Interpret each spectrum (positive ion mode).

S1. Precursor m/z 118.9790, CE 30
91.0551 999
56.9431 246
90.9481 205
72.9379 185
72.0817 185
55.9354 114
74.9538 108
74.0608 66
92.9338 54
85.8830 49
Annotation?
Reads as inorganic or metal-containing ion. Estimated probability 0.80. The spectrum may be mixed. RT 27.4 min.

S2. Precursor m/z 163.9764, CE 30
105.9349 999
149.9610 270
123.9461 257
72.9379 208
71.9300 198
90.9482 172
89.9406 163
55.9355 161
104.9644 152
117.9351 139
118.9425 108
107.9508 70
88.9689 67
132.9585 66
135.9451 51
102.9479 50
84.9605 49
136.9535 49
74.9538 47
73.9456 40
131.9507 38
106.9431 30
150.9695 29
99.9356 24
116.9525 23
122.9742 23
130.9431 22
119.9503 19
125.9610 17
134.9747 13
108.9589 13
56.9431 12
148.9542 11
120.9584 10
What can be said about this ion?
Reads as inorganic or metal-containing ion. Estimated probability 0.80. RT 27.5 min.

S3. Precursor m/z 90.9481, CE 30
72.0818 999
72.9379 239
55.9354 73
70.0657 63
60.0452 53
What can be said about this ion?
Neutral losses: H2O to 72.9379. RT 27.5 min.

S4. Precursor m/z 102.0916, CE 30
84.9605 999
74.0972 573 C4H12N+ (CO lost)
58.0660 400 C3H8N+ (C2H4O lost)
87.0682 232
60.0451 186 C2H6NO+ (C3H6 lost)
72.0452 159 C3H6NO+ (C2H6 lost)
84.0447 148
55.0552 144 C4H7+ (CH5NO lost)
57.0709 127 C4H9+ (CH3NO lost)
56.0502 122 C3H6N+ (C2H6O lost)
99.1341 43
Which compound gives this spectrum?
Ion formula probably C5H12NO+. Estimated probability 0.84. RT 27.5 min.

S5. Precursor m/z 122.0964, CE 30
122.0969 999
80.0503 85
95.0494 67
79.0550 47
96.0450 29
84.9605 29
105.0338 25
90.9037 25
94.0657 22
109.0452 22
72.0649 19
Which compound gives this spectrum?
Likely formula C8H11N ([M+H]+, ion C8H12N+). RT 27.5 min.

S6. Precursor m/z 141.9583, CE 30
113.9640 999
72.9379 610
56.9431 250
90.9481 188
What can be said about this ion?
Reads as inorganic or metal-containing ion. Estimated probability 0.80. RT 27.4 min.

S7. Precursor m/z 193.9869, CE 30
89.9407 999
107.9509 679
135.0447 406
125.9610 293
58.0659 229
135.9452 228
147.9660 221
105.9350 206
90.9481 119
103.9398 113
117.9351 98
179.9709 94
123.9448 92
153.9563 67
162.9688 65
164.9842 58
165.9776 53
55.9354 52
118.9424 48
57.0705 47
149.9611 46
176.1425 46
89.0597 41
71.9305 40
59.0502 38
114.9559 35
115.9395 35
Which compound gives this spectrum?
Reads as inorganic or metal-containing ion. Estimated probability 0.80. The spectrum may be mixed. RT 27.5 min.

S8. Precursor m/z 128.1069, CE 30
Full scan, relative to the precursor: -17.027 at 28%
82.0657 999 C5H8N+ (C2H6O lost)
83.0862 643 C6H11+ (CH3NO lost)
100.0770 383 C5H10NO+ (C2H4 lost)
75.0000 235
86.0599 227 C4H8NO+ (C3H6 lost)
Best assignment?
Likely formula C7H13NO ([M+H]+, ion C7H14NO+). Estimated probability 0.81. RT 27.4 min.
Ranked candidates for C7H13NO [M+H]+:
14% N-Cyclohexylformamide, O=CNC1CCCCC1
86% other

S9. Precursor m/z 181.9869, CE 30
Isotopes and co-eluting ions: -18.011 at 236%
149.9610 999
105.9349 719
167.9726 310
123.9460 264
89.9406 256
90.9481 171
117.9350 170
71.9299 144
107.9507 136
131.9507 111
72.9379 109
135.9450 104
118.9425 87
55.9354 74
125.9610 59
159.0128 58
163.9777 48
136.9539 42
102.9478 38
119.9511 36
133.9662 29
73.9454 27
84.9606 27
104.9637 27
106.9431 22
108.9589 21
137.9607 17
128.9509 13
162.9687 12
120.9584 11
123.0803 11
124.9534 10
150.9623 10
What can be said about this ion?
Reads as inorganic or metal-containing ion. Estimated probability 0.80. RT 27.5 min.

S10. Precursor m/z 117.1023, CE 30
72.0452 999 C3H6NO+ (C2H7N lost)
84.9605 533
70.0662 359 C4H8N+ (CH5NO lost)
88.0761 284 C4H10NO+ (CH3N lost)
56.0502 109 C3H6N+ (C2H7NO lost)
84.0454 97
102.9707 75
89.0796 55
117.1038 51 C5H13N2O+ precursor
What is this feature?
Likely formula C5H12N2O ([M+H]+, ion C5H13N2O+). Estimated probability 0.90. The spectrum may be mixed. RT 27.5 min.
Ranked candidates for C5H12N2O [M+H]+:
56% Tetramethylurea, CN(C)C(=O)N(C)C
44% other

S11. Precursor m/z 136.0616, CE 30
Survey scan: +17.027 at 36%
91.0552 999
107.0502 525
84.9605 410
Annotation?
Ion formula probably C5H6N5+. RT 27.4 min.

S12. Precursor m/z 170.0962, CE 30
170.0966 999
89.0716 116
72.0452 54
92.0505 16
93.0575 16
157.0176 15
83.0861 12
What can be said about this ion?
Composition C12H12N+; not identified further. RT 27.5 min.

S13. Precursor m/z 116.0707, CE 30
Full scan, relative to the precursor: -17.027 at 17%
70.0662 999 C4H8N+ (CH2O2 lost)
88.0762 923 C4H10NO+ (CO lost)
116.0708 589 C5H10NO2+ precursor
72.0451 554 C3H6NO+ (C2H4O lost)
84.0454 384 C4H6NO+ (CH4O lost)
84.9604 367
56.0502 146 C3H6N+ (C2H4O2 lost)
71.0499 49 C4H7O+ (CH3NO lost)
99.0443 47 C5H7O2+ (NH3 lost)
67.9526 36
Identity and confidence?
Likely formula C5H9NO2 ([M+H]+, ion C5H10NO2+). Estimated probability 0.77. RT 27.4 min.

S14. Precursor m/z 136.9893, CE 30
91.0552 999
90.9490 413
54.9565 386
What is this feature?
Reads as inorganic or metal-containing ion. A better scan would help confirm this. Estimated probability 0.78. RT 27.4 min.

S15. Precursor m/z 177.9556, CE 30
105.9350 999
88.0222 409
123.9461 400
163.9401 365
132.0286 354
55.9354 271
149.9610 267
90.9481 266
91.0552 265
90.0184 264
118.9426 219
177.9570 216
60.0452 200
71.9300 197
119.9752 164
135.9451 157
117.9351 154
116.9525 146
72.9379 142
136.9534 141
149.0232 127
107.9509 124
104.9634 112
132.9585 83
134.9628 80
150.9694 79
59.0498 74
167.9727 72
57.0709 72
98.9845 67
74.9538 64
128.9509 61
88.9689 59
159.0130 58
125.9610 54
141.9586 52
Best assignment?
Reads as inorganic or metal-containing ion. Estimated probability 0.80. RT 27.5 min.

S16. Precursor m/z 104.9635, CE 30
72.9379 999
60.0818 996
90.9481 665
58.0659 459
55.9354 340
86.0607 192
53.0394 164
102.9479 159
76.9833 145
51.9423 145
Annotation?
Likely iron adduct ion: FeCH5O2+. Estimated probability 0.97. RT 27.5 min.

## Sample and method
Organism or sample type: Homo sapiens
Instrument: Agilent 6545 QTOF
Sample: material: breast cancer cells; extract: 80% methanol; genotype: KDM2B knockdown (shKDM2B); strain: MDA-MB-231; chromatography: Reversed phase; Agilent InfityLab Poroshell 120 SB-C18 (100 x 2.1mm, 2.7um)
Study: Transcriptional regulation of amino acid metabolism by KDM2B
